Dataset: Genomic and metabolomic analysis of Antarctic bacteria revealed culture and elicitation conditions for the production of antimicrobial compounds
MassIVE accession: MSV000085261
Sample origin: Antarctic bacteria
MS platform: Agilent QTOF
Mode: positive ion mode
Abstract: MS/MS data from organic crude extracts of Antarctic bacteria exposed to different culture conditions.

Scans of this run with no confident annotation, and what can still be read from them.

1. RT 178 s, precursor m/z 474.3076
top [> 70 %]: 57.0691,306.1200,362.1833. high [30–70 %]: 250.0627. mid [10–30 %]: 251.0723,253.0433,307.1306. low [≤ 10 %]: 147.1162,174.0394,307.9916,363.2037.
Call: Likely formula C28H44NO3P ([M+H]+, ion C28H45NO3P+). Class: Benzene and substituted derivatives. Confidence 0.73.
Peak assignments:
57.0691 C4H9+
147.1162 C11H15+
362.1833 C20H29NO3P+
363.2037 C21H32O3P+
Candidates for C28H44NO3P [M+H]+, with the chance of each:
CC(C)(C)c1ccc(OP(N)(=O)Oc2ccc(C(C)(C)C)cc2C(C)(C)C)c(C(C)(C)C)c1 (in silico): 0.18
not listed: 0.82

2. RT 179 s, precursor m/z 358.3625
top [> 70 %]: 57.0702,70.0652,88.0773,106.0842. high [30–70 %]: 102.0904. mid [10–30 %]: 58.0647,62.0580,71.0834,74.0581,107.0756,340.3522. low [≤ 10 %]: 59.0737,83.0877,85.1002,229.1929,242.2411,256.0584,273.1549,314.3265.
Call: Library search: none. Formula: undetermined. Losses from the precursor: H2O to 340.3522. By mass alone: 85.1002 C6H13+, 70.0652 C4H8N+, 58.0647 C3H8N+, 57.0702 C4H9+. Commonly read as 70.0652 (proline immonium), though other structures fit.

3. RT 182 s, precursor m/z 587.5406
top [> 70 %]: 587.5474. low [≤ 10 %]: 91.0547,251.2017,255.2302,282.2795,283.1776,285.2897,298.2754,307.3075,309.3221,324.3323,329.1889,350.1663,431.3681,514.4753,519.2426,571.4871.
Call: [M+Na]+ of C36H72N2O2; a weak lead is N-[2-(hexadecanoylamino)ethyl]octadecanamide, CCCCCCCCCCCCCCCCCC(=O)NCCNC(=O)CCCCCCCCCCCCCCC or something close to it. This ion alone may not settle the call. Confidence 0.65.
Peak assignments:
91.0547 C7H7+
251.2017 C16H27O2+
255.2302 C16H31O2+
282.2795 C18H36NO+
285.2897 C17H37N2O+
298.2754 C18H36NO2+
587.5474 precursor

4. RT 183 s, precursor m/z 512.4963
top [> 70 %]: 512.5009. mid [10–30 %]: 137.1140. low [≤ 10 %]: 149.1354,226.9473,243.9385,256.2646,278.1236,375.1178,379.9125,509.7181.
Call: Tentative composition C32H66NO3+. This scan alone may not settle the call.

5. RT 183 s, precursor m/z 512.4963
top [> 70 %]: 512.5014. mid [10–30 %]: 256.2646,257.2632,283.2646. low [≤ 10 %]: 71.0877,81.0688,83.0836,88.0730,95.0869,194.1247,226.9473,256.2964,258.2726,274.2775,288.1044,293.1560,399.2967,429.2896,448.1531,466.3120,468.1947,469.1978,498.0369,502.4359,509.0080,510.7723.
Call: Tentative composition C32H66NO3+. This scan alone may not settle the call.

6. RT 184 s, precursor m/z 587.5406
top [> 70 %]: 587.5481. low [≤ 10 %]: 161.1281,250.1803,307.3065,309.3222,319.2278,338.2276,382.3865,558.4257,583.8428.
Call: Tentative composition C36H72N2NaO2+. This ion alone may not settle the call.

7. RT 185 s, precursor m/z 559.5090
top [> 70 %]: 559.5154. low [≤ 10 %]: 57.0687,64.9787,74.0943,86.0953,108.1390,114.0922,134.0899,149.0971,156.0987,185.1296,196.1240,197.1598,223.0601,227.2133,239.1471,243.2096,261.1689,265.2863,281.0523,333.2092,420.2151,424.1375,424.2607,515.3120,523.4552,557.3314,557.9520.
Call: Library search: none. Formula: undetermined. By mass alone: 114.0922 C6H12NO+, 86.0953 C5H12N+, 57.0687 C4H9+. Commonly read as 86.0953 (leucine or isoleucine immonium), though other structures fit.

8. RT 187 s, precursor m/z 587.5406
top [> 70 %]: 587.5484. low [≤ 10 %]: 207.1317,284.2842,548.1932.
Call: Ion formula C36H72N2NaO2+; adduct and structure open. This ion alone may not settle the call.

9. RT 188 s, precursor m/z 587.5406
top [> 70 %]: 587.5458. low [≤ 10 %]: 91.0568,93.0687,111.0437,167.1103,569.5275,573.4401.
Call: Ion formula C36H72N2NaO2+; adduct and structure open. This ion alone may not settle the call.

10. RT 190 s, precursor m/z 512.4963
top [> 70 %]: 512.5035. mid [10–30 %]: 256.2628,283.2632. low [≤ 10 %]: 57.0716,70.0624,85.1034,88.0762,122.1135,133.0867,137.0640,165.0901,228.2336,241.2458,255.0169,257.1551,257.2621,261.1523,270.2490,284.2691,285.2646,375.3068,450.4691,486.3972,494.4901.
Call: Tentative composition C32H66NO3+. Confidence 0.60.
Peak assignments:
88.0762 C4H10NO+
228.2336 C14H30NO+
256.2628 C16H34NO+
283.2632 C18H35O2+
512.5035 precursor

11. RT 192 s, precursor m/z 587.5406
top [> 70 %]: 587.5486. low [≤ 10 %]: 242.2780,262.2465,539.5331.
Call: Ion formula C36H72N2NaO2+; adduct and structure open. This ion alone may not settle the call.

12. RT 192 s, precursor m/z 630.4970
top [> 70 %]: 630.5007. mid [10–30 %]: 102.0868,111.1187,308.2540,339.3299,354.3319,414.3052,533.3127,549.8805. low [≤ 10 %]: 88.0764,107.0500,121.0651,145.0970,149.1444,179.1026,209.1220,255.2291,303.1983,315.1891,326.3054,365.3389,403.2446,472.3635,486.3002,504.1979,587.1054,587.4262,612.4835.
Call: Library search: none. Formula: undetermined. Losses from the precursor: H2O to 612.4835. By mass alone: 88.0764 C4H10NO+.

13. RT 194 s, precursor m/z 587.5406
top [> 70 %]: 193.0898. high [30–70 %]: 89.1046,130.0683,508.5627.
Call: Ion formula C36H72N2NaO2+; adduct and structure open. This ion alone may not settle the call.

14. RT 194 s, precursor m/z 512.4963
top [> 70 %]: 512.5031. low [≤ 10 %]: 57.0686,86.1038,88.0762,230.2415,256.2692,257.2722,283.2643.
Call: Tentative composition C32H66NO3+. This scan alone may not settle the call. Confidence 0.62.
Peak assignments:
57.0686 C4H9+
88.0762 C4H10NO+
283.2643 C18H35O2+
512.5031 precursor

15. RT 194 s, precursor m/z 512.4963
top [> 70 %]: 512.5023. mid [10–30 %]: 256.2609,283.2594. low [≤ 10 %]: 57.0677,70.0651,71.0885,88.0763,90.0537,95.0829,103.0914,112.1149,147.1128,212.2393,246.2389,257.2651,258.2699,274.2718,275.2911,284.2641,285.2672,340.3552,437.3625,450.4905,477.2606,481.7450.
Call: Tentative composition C32H66NO3+. This scan alone may not settle the call. Confidence 0.78.
Peak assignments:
70.0651 C4H8N+
88.0763 C4H10NO+
256.2609 C16H34NO+
274.2718 C16H36NO2+
283.2594 C18H35O2+
512.5023 precursor

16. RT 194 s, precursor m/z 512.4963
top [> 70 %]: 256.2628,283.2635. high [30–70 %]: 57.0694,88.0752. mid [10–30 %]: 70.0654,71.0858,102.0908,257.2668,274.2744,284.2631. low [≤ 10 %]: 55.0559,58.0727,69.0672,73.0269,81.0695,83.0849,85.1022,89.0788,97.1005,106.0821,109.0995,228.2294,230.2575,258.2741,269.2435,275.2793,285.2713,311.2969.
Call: Tentative composition C32H66NO3+. This scan alone may not settle the call. Confidence 0.76.
Peak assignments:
57.0694 C4H9+
70.0654 C4H8N+
71.0858 C5H11+
73.0269 C3H5O2+
81.0695 C6H9+
85.1022 C6H13+
88.0752 C4H10NO+
102.0908 C5H12NO+
256.2628 C16H34NO+
274.2744 C16H36NO2+
283.2635 C18H35O2+

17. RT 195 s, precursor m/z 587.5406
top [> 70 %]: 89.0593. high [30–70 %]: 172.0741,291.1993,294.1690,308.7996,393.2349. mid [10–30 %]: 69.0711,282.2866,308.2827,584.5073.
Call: Tentative composition C36H72N2NaO2+. This ion alone may not settle the call.

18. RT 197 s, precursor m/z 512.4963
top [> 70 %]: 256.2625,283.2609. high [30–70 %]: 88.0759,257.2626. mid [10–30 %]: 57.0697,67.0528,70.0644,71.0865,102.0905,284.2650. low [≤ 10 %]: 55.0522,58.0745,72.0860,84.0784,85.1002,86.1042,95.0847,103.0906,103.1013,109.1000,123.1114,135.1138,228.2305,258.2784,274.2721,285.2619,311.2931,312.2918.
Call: Tentative composition C32H66NO3+. This scan alone may not settle the call. Confidence 0.54.
Peak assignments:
57.0697 C4H9+
67.0528 C5H7+
70.0644 C4H8N+
71.0865 C5H11+
85.1002 C6H13+
88.0759 C4H10NO+
95.0847 C7H11+
102.0905 C5H12NO+
109.1000 C8H13+
228.2305 C14H30NO+
256.2625 C16H34NO+
274.2721 C16H36NO2+
283.2609 C18H35O2+
311.2931 C20H39O2+
312.2918 C19H38NO2+

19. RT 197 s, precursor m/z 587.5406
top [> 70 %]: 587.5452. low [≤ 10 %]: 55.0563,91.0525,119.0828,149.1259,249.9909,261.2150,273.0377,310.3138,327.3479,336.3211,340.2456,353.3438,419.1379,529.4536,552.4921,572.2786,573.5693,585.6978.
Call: Ion formula C36H72N2NaO2+; adduct and structure open. This ion alone may not settle the call.
